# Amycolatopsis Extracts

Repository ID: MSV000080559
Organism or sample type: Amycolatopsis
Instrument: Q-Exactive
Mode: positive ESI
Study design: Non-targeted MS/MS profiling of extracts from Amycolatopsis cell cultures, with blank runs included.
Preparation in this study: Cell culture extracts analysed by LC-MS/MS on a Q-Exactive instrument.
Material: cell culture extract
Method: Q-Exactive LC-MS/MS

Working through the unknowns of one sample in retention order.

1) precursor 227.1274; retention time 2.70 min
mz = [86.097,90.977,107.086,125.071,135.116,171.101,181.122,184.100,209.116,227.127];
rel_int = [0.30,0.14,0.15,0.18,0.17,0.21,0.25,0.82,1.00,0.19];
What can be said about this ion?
Neutral losses: H2O to 209.116, CH2O2 to 181.122. Low-mass fragments fit 135.116 C10H15+, 107.086 C8H11+, 86.097 C5H12N+. Commonly read as 86.097 (leucine or isoleucine immonium), though other structures fit.

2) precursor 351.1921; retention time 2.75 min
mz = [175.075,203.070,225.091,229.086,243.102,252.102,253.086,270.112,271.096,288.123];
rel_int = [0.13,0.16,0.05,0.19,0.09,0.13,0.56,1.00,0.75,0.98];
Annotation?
Tentative formulas, best first: C18H27N2O5+, score 0.21.

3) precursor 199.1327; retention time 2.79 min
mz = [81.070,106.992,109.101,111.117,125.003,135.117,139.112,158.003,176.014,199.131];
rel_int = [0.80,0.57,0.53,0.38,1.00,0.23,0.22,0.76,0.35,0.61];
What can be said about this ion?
Neutral losses: C2H4O2 to 139.112, CH2O2 + H2O to 135.117. Low-mass fragments fit 135.117 C10H15+, 111.117 C8H15+, 109.101 C8H13+, 81.070 C6H9+.

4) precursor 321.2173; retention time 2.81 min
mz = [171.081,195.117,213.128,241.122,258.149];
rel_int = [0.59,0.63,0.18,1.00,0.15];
ann = ["C12H11O+ (loss of C6H18N2O2)","C15H15+ (loss of C3H14N2O3)","C15H17O+ (loss of C3H12N2O2)","","C16H20NO2+ (loss of C2H9NO)"]
Identity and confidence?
Tentative composition C18H29N2O3+. Estimated probability 0.51.

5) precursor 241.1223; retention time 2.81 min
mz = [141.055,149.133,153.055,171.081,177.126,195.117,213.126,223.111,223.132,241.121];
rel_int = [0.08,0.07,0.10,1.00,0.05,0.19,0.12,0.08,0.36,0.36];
ann = ["","","","C12H11O+ (loss of C4H6O)","","C15H15+ (loss of CH2O2)","C15H17O+ (loss of CO)","C16H15O+ (loss of H2O)","","C16H17O2+ precursor"]
Which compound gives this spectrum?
C16H17O2+; most likely C16H16O2 as [M+H]+. No structure assigned. Estimated probability 0.83.

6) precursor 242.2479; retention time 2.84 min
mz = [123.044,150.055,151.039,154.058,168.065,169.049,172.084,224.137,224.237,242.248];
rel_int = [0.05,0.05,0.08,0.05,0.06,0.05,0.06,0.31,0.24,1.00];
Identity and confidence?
Tentative composition C15H32NO+.

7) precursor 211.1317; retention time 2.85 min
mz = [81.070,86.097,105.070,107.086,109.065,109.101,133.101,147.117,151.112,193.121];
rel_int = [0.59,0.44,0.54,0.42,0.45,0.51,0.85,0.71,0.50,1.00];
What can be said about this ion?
Neutral losses: H2O to 193.121, CH2O2 + H2O to 147.117. Low-mass fragments fit 147.117 C11H15+, 133.101 C10H13+, 109.101 C8H13+, 107.086 C8H11+, 105.070 C8H9+, 86.097 C5H12N+, 81.070 C6H9+. Commonly read as 86.097 (leucine or isoleucine immonium), though other structures fit.

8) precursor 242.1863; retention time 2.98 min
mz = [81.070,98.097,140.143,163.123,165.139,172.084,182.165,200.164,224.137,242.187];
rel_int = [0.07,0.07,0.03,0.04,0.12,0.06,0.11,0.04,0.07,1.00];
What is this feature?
Neutral losses: C2H4O2 to 182.165. Tentative formulas, best first: C12H24N3O2+, score 0.59. If C12H24N3O2+: fragments: 200.164 C11H22NO2+, 182.165 C10H20N3+, 165.139 C10H17N2+, 163.123 C10H15N2+, 140.143 C9H18N+, 98.097 C6H12N+, 81.070 C6H9+.

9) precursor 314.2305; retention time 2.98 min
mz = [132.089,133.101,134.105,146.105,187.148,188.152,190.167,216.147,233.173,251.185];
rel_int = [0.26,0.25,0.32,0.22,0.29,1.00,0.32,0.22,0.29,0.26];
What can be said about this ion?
Unassigned.

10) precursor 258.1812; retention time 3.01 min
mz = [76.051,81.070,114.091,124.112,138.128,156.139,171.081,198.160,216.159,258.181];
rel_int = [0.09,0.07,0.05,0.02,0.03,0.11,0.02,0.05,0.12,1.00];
ann = ["","C6H9+ (loss of C6H15N3O3)","C6H12NO+ (loss of C6H12N2O2)","C8H14N+ (loss of C4H10N2O3)","C9H16N+ (loss of C3H8N2O3)","C9H18NO+ (loss of C3H6N2O2)","","C10H20N3O+ (loss of C2H4O2)","C11H22NO3+ (loss of CH2N2)","C12H24N3O3+ precursor"]
Best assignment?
Tentative composition C12H24N3O3+. Estimated probability 0.81.

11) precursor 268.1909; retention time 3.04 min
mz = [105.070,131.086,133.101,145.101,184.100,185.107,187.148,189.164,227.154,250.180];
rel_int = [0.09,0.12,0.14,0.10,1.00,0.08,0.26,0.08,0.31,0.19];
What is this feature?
Tentative composition C15H26NO3+. Some main peaks are unassigned, so the spectrum may be mixed.

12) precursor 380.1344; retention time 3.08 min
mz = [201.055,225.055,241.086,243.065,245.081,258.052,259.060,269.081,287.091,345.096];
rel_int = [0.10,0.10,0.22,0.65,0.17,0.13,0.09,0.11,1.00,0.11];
ann = ["C12H9O3+ (loss of C6H13NO5)","","C15H13O3+ (loss of C3H9NO5)","C14H11O4+ (loss of C4H11NO4)","C14H13O4+ (loss of C4H9NO4)","C14H10O5+•","C14H11O5+ (loss of C4H11NO3)","C16H13O4+ (loss of C2H9NO4)","C16H15O5+ (loss of C2H7NO3)","C18H17O7+ (loss of H2O + NH3)"]
Which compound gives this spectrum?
Tentative composition C18H22NO8+. Estimated probability 0.88.

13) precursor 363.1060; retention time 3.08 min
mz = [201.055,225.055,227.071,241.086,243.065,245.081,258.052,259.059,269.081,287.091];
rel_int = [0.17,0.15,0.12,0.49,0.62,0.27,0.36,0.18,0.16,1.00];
ann = ["C12H9O3+ (loss of C6H10O5)","C14H9O3+ (loss of C4H10O5)","C14H11O3+ (loss of C4H8O5)","C15H13O3+ (loss of C3H6O5)","C14H11O4+ (loss of C4H8O4)","C14H13O4+ (loss of C4H6O4)","C14H10O5+•","C14H11O5+ (loss of C4H8O3)","C16H13O4+ (loss of C2H6O4)","C16H15O5+ (loss of C2H4O3)"]
Identity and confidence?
C18H19O8+; most likely C18H18O8 as [M+H]+. No structure assigned. Estimated probability 0.82.

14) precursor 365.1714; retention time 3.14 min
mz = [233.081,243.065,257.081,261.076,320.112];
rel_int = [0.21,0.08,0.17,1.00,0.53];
ann = ["C13H13O4+ (loss of C5H12N2O2)","","C15H13O4+ (loss of C3H12N2O2)","C14H13O5+ (loss of C4H12N2O)","C16H18NO6+ (loss of C2H7N)"]
Which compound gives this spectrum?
Tentative composition C18H25N2O6+. Estimated probability 0.84.
Candidates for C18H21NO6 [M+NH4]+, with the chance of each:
COc1cc(OC)c2c(C)c(CC(=O)N3CCOCC3)c(=O)oc2c1: 0.12
not listed: 0.88

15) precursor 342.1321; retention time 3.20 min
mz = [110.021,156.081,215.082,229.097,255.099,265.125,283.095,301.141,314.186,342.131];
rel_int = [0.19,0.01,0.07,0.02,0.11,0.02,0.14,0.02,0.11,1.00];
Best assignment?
Low-mass fragments fit 156.081 C11H10N+.

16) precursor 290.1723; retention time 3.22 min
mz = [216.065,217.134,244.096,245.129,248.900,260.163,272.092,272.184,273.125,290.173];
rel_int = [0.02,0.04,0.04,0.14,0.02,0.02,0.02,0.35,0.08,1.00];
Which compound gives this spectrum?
Ion formula C15H25NNaO3+; adduct and structure open. This ion alone may not settle the call.

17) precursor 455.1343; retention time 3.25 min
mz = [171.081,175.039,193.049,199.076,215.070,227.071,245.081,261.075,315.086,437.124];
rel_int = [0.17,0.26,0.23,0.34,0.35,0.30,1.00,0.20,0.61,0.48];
ann = ["C12H11O+","C10H7O3+","C10H9O4+","C13H11O2+","C13H11O3+","C14H11O3+","C14H13O4+","C14H13O5+ (loss of C10H10O4)","C17H15O6+ (loss of C7H8O3)","C24H21O8+ (loss of H2O)"]
Identity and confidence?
Tentative composition C24H23O9+. Estimated probability 0.65.

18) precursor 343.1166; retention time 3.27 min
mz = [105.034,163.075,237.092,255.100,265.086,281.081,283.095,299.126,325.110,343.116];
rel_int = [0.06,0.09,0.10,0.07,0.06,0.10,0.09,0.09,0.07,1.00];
ann = ["C7H5O+","C10H11O2+ (loss of C7H9NaO4)","C16H13O2+ (loss of CH7NaO4)","C14H16NaO3+ (loss of C3H4O3)","C17H13O3+ (loss of H7NaO3)","","C15H16NaO4+ (loss of C2H4O2)","C16H20NaO4+ (loss of CO2)","","C17H20NaO6+ precursor"]
What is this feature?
C17H20NaO6+; most likely C17H20O6 as [M+Na]+. No structure assigned. This ion alone may not settle the call. Estimated probability 0.89.

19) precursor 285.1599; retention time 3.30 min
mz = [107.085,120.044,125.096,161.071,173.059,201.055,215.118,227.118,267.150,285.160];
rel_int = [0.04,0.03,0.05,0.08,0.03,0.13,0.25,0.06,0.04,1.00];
ann = ["C8H11+ (loss of C9H10N2O2)","C7H6NO+ (loss of C10H15NO)","C8H13O+ (loss of C9H8N2O)","C9H9N2O+ (loss of C8H12O)","C11H9O2+ (loss of C6H12N2)","","C13H15N2O+ (loss of C4H6O)","C14H15N2O+ (loss of C3H6O)","C17H19N2O+ (loss of H2O)","C17H21N2O2+ precursor"]
What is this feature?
C17H21N2O2+; most likely C17H20N2O2 as [M+H]+. No structure assigned. Estimated probability 0.87.

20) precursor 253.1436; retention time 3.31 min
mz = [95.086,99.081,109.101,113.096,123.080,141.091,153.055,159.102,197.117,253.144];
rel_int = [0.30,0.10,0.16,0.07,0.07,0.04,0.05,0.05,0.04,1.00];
ann = ["C7H11+ (loss of C7H10O4)","C6H11O+ (loss of C8H10O3)","C8H13+ (loss of C6H8O4)","C7H13O+ (loss of C7H8O3)","C8H11O+ (loss of C6H10O3)","C8H13O2+ (loss of C6H8O2)","C8H9O3+ (loss of C6H12O)","C8H15O3+ (loss of C6H6O)","C11H17O3+ (loss of C3H4O)","C14H21O4+ precursor"]
Identity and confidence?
C14H21O4+; most likely C14H20O4 as [M+H]+. No structure assigned. Estimated probability 0.84.

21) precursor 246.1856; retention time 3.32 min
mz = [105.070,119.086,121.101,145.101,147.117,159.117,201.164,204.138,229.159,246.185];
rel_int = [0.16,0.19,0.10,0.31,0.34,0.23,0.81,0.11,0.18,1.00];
ann = ["C8H9+ (loss of C8H15NO)","C9H11+ (loss of C7H13NO)","C9H13+ (loss of C7H11NO)","C11H13+ (loss of C5H11NO)","C11H15+ (loss of C5H9NO)","C12H15+ (loss of C4H9NO)","C15H21+ (loss of CH3NO)","C13H18NO+ (loss of C3H6)","C16H21O+ (loss of NH3)","C16H24NO+ precursor"]
Best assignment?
C16H24NO+; most likely C16H23NO as [M+H]+. No structure assigned. Estimated probability 0.84.

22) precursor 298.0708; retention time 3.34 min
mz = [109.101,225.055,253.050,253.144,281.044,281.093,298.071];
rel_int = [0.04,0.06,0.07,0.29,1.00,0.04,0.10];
ann = ["","C14H9O3+ (loss of C2H3NO2)","C15H9O4+ (loss of CH3NO)","","C16H9O5+ (loss of NH3)","","C16H12NO5+ precursor"]
What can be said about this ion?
Tentative composition C16H12NO5+. Estimated probability 0.68.

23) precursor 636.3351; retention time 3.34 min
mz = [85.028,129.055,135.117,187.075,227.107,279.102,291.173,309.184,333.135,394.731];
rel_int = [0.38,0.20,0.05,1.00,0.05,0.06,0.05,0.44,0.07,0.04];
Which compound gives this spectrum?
Low-mass fragments fit 135.117 C10H15+, 85.028 C4H5O2+. Tentative formulas, best first: C31H51NNaO11+, score 0.08.

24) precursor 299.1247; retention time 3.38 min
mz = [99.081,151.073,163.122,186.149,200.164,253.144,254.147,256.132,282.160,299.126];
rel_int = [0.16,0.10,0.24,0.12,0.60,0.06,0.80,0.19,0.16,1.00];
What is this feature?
Tentative composition C16H20NaO4+. This ion alone may not settle the call. Some main peaks are unassigned, so the spectrum may be mixed.

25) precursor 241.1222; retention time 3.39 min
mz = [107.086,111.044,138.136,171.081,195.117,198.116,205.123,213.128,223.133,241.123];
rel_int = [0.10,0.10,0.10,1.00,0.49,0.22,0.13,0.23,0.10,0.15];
ann = ["C8H11+ (loss of C8H6O2)","C6H7O2+ (loss of C10H10)","","C12H11O+ (loss of C4H6O)","C15H15+ (loss of CH2O2)","","","C15H17O+ (loss of CO)","","C16H17O2+ precursor"]
Annotation?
C16H17O2+; most likely C16H16O2 as [M+H]+. No structure assigned. Estimated probability 0.83.

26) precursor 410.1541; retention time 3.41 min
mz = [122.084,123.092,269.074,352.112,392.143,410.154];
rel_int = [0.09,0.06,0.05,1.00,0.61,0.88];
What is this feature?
Neutral losses: H2O to 392.143. Tentative formulas, best first: C22H24N3O3S+, score 0.74. Top candidate: [M+H]+ of C22H23N3O3S. If C22H24N3O3S+: fragment formulas: 392.143 C22H22N3O2S+, 352.112 C19H18N3O2S+, 269.074 C15H13N2OS+, 123.092 C7H11N2+.

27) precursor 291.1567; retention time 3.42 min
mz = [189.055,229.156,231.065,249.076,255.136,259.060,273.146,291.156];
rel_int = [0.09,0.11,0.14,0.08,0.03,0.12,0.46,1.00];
ann = ["","C14H22NaO+ (loss of CH2O3)","","","","","C15H22NaO3+ (loss of H2O)","C15H24NaO4+ precursor"]
Annotation?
Tentative composition C15H24NaO4+. Estimated probability 0.79.

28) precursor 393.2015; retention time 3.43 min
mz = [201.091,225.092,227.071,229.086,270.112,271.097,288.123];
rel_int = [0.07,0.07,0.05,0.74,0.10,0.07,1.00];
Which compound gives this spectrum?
No annotation.

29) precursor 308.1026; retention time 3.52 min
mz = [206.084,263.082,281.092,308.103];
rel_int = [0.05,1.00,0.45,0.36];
ann = ["","C16H11N2O2+ (loss of CH3NO)","C16H13N2O3+ (loss of HCN)","C17H14N3O3+ precursor"]
What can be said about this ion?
C17H14N3O3+; most likely C17H13N3O3 as [M+H]+. No structure assigned. Estimated probability 0.89.
Candidates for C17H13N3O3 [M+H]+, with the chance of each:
Cc1ccc(O)c2[nH]c3c(C(N)=O)nc(-c4ccco4)cc3c12: 0.28
N#CC1=C(N)OC2=C(C(=O)CCC2)C12C(=O)Nc1ccccc12: 0.06
not listed: 0.66

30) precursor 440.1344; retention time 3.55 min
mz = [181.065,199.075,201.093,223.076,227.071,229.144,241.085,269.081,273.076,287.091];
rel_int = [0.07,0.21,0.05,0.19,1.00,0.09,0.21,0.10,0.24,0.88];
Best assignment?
Tentative formulas, best first: C23H22NO8+, score 0.57; C15H26N3O10S+, score 0.09. If C23H22NO8+: assigned ions: 287.091 C16H15O5+, 273.076 C15H13O5+, 269.081 C16H13O4+, 241.085 C15H13O3+, 227.071 C14H11O3+, 223.076 C15H11O2+, 199.075 C13H11O2+, 181.065 C13H9O+.

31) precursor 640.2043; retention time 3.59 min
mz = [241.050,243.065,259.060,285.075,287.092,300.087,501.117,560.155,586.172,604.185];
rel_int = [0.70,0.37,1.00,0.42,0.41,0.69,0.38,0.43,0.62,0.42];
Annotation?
Neutral losses: 2 H2O to 604.185, 3 H2O to 586.172. Tentative formulas, best first: C32H34NO13+, score 0.18.

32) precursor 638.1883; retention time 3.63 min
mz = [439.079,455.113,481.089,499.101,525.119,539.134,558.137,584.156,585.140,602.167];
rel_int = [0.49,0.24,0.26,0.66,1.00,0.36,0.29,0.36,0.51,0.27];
ann = ["","C27H19O7+ (loss of C5H13NO6)","C20H19NO13+•","","C30H21O9+ (loss of C2H11NO4)","C31H23O9+ (loss of CH9NO4)","","C32H26NO10+ (loss of 3 H2O)","C32H25O11+ (loss of 2 H2O + NH3)","C32H28NO11+ (loss of 2 H2O)"]
What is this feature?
Tentative composition C32H32NO13+. Estimated probability 0.59.

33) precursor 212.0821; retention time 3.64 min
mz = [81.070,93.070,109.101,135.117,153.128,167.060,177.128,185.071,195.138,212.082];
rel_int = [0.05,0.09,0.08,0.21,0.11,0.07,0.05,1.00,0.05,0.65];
ann = ["","","","","","C11H7N2+ (loss of CH3NO)","","C11H9N2O+ (loss of HCN)","","C12H10N3O+ precursor"]
What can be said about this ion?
C12H10N3O+; most likely C12H9N3O as [M+H]+. No structure assigned. This scan alone may not settle the call. Estimated probability 0.92.
Candidates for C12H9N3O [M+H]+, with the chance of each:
9H-Pyrido[3,4-b]indole-1-carboxamide, NC(=O)c1nccc2c1[nH]c1ccccc12: 0.23
9H-pyrido[3,4-b]indole-3-carboxamide, NC(=O)c1cc2c(cn1)[nH]c1ccccc12: 0.11
not listed: 0.66

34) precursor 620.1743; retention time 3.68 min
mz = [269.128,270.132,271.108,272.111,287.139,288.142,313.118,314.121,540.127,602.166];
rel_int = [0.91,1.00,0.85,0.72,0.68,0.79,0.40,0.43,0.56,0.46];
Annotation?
Tentative composition C32H30NO12+. This scan alone may not settle the call.
